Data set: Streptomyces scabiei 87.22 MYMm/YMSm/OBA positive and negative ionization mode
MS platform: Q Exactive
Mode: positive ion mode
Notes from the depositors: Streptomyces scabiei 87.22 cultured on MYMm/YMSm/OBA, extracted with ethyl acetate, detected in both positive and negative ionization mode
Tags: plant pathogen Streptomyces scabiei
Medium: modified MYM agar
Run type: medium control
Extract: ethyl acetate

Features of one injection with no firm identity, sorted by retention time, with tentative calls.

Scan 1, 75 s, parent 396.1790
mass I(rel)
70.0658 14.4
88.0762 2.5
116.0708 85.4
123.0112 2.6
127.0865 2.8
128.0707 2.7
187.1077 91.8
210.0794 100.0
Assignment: Low-mass fragments fit 116.0708 C5H10NO2+. Candidate ion formulas, none certain: C15H30N3O7S+ (score 0.08, explains 91%). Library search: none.

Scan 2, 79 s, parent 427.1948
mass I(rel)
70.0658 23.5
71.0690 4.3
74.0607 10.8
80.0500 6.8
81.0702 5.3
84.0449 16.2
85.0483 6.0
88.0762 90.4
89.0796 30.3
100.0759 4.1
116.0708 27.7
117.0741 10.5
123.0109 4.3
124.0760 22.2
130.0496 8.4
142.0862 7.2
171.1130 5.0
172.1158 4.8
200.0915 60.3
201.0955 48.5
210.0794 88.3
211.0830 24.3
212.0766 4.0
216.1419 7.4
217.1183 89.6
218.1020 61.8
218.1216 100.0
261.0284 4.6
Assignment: Low-mass fragments fit 142.0862 C7H12NO2+, 130.0496 C5H8NO3+, 124.0760 C7H10NO+, 116.0708 C5H10NO2+, 88.0762 C4H10NO+, 84.0449 C4H6NO+, 81.0702 C6H9+, 80.0500 C5H6N+, 74.0607 C3H8NO+. Often a marker: 84.0449 (glutamate or glutamine fragment); isomers are possible. No confident formula. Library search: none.

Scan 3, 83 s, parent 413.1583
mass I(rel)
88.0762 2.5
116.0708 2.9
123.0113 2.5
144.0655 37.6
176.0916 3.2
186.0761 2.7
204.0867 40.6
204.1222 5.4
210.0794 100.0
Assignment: Neutral losses: C8H13NO5 to 210.0794. Low-mass fragments fit 144.0655 C6H10NO3+. No confident formula. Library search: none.

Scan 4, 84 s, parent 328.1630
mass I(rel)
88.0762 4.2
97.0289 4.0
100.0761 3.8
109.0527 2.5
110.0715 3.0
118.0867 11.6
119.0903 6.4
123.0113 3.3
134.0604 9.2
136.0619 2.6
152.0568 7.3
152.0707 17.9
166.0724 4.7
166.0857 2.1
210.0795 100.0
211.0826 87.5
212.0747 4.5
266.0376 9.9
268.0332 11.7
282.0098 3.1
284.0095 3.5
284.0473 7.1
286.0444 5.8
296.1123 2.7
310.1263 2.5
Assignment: Low-mass fragments fit 152.0707 C8H10NO2+, 118.0867 C5H12NO2+. No confident formula. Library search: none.

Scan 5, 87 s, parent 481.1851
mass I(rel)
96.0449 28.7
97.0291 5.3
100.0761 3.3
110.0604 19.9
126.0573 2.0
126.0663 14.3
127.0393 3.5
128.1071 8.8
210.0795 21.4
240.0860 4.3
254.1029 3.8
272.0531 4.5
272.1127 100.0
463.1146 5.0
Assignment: Low-mass fragments fit 128.1071 C7H14NO+, 126.0663 C5H8N3O+, 110.0604 C6H8NO+, 96.0449 C5H6NO+. No confident formula. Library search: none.

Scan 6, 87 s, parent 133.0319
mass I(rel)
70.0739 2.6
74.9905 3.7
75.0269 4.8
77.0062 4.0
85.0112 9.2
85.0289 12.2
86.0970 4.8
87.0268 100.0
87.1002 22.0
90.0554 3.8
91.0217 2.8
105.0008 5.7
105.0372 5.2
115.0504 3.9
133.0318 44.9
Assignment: Likely formula C5H8O2S ([M+H]+, ion C5H9O2S+).
Possible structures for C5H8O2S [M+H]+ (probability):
  0.31 3-methylsulfanyloxolan-2-one, CSC1CCOC1=O
  0.69 something else
Peak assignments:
  133.0318 precursor
  105.0372 C4H9OS+
  105.0008 C3H5O2S+
  87.0268 C4H7S+
  85.0289 C4H5O2+
  85.0112 C4H5S+
  77.0062 C2H5OS+
  75.0269 C3H7S+

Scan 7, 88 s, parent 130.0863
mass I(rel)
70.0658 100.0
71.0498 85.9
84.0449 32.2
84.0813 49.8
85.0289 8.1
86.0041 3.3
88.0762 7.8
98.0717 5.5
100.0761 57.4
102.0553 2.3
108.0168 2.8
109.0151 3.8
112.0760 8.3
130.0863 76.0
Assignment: [M+H]+ of C6H11NO2; best candidate, uncertain: 4-Acetamidobutanal, CC(=O)NCCCC=O.
Possible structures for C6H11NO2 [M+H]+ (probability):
  0.52 4-Acetamidobutanal, CC(=O)NCCCC=O
  0.48 something else
Peak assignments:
  130.0863 precursor
  112.0760 C6H10NO+
  100.0761 C5H10NO+
  88.0762 C4H10NO+
  85.0289 C4H5O2+
  84.0813 C5H10N+
  84.0449 C4H6NO+
  71.0498 C4H7O+
  70.0658 C4H8N+

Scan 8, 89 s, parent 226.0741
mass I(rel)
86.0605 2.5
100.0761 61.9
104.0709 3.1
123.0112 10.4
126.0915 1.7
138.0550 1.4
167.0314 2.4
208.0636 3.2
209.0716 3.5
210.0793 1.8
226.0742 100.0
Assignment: [M+H]+ of C7H15NO5S; best candidate, uncertain: 3-(4-oxidomorpholin-4-ium-4-yl)propane-1-sulfonic acid, O=S(=O)(O)CCC[N+]1([O-])CCOCC1.
Possible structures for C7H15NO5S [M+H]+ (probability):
  0.56 3-(4-oxidomorpholin-4-ium-4-yl)propane-1-sulfonic acid, O=S(=O)(O)CCC[N+]1([O-])CCOCC1
  0.44 something else
Peak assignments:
  226.0742 precursor
  208.0636 C7H14NO4S+
  123.0112 C3H7O3S+
  104.0709 C4H10NO2+
  100.0761 C5H10NO+
  86.0605 C4H8NO+

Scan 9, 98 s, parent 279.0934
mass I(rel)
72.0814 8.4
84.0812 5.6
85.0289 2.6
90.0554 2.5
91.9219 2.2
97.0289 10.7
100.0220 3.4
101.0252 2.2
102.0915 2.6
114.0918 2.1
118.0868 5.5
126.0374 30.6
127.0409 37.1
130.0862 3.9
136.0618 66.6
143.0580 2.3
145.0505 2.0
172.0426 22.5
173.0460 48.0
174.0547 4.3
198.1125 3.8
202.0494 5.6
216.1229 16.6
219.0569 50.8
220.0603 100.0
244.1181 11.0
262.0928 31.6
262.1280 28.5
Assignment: Best ion formula, uncertain: C18H16OP+. This spectrum alone may not be enough to confirm it. Much of the strong signal is not assigned to this ion.

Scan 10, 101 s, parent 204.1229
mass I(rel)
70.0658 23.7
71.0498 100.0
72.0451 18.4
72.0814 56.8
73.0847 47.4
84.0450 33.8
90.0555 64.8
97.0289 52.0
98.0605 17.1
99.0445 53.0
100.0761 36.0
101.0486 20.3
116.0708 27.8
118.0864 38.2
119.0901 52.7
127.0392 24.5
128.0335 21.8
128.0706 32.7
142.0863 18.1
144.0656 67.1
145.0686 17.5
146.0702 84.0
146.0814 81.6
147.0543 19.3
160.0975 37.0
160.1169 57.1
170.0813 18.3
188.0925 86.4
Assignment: Neutral losses: C5H8O4 to 72.0814. Low-mass fragments fit 160.0975 C7H14NO3+, 146.0814 C6H12NO3+, 144.0656 C6H10NO3+, 142.0863 C7H12NO2+, 128.0706 C6H10NO2+, 118.0864 C5H12NO2+, 116.0708 C5H10NO2+, 100.0761 C5H10NO+, 99.0445 C5H7O2+, 98.0605 C5H8NO+, 90.0555 C3H8NO2+, 72.0814 C4H10N+, 70.0658 C4H8N+. Often a marker: 70.0658 (proline immonium); isomers are possible. No confident formula. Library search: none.

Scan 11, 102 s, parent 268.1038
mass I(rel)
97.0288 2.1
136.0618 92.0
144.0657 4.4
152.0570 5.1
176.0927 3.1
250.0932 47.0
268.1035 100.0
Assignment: [M+H]+ of C10H13N5O4; a weak lead is Adenosine, Nc1ncnc2c1ncn2C1OC(CO)C(O)C1O or something close to it.
Possible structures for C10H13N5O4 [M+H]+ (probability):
  0.30 5-[(6-aminopurin-9-yl)methyl]oxolane-2,3,4-triol, Nc1ncnc2c1ncn2CC1OC(O)C(O)C1O
  0.12 Adenosine, Nc1ncnc2c1ncn2C1OC(CO)C(O)C1O
  0.09 5-(6-aminopurin-9-yl)-2,3,4-trihydroxypentanal, Nc1ncnc2c1ncn2CC(O)C(O)C(O)C=O
  0.05 Nc1ncnc2c1ncn2C(CO)OC(C=O)CO
  0.44 something else
Peak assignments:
  268.1035 precursor
  250.0932 C10H12N5O3+
  152.0570 C5H6N5O+
  144.0657 C6H10NO3+
  136.0618 C5H6N5+

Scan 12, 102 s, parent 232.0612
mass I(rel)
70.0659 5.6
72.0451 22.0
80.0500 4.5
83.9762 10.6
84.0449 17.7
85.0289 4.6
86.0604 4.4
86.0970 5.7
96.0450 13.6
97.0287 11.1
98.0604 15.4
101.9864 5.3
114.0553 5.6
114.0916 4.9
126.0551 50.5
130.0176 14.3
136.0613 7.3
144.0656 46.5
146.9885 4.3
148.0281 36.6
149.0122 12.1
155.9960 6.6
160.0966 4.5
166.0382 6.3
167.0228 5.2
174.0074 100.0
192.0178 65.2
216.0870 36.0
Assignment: Low-mass fragments fit 126.0551 C6H8NO2+, 97.0287 C5H5O2+, 96.0450 C5H6NO+, 84.0449 C4H6NO+. Often a marker: 84.0449 (glutamate or glutamine fragment); isomers are possible. No confident formula. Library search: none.

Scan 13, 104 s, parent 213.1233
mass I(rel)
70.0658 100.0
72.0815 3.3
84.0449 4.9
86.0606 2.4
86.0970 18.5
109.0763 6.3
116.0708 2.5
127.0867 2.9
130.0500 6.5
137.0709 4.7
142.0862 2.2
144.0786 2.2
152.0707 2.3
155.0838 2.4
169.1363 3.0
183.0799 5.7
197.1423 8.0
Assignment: [M+H]+ of C10H16N2O3; a weak lead is Pro-Pro, O=C(O)C1CCCN1C(=O)C1CCCN1 or something close to it.
Possible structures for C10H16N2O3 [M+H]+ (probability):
  0.55 Pro-Pro, O=C(O)C1CCCN1C(=O)C1CCCN1
  0.45 something else
Peak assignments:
  137.0709 C7H9N2O+
  130.0500 C5H8NO3+
  109.0763 C6H9N2+
  86.0970 C5H12N+
  84.0449 C4H6NO+
  70.0658 C4H8N+

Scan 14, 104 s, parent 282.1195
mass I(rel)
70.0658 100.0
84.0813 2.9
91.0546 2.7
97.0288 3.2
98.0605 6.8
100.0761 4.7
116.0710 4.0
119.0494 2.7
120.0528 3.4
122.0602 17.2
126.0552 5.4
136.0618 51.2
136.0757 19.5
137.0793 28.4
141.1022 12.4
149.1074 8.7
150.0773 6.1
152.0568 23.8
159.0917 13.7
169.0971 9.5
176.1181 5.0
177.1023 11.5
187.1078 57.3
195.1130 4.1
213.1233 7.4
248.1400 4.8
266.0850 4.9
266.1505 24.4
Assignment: Likely formula C11H15N5O4 ([M+H]+, ion C11H16N5O4+).
Peak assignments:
  195.1130 C10H15N2O2+
  187.1078 C8H15N2O3+
  177.1023 C10H13N2O+
  176.1181 C10H14N3+
  169.0971 C8H13N2O2+
  159.0917 C10H11N2+
  152.0568 C5H6N5O+
  150.0773 C6H8N5+
  149.1074 C9H13N2+
  141.1022 C7H13N2O+
  136.0757 C8H10NO+
  136.0618 C5H6N5+
  126.0552 C6H8NO2+
  122.0602 C7H8NO+
  116.0710 C5H10NO2+
  100.0761 C5H10NO+
  98.0605 C5H8NO+
  70.0658 C4H8N+

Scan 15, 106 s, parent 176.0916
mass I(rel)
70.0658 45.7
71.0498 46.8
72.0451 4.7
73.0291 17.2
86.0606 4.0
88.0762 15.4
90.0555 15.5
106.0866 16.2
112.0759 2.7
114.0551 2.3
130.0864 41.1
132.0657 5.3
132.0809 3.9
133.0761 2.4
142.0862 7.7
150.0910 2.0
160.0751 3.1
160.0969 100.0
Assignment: Composition C7H14NO4+; not identified further.
Peak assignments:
  132.0657 C5H10NO3+
  130.0864 C6H12NO2+
  106.0866 C4H12NO2+
  90.0555 C3H8NO2+
  88.0762 C4H10NO+
  86.0606 C4H8NO+
  73.0291 C3H5O2+
  72.0451 C3H6NO+
  71.0498 C4H7O+
  70.0658 C4H8N+
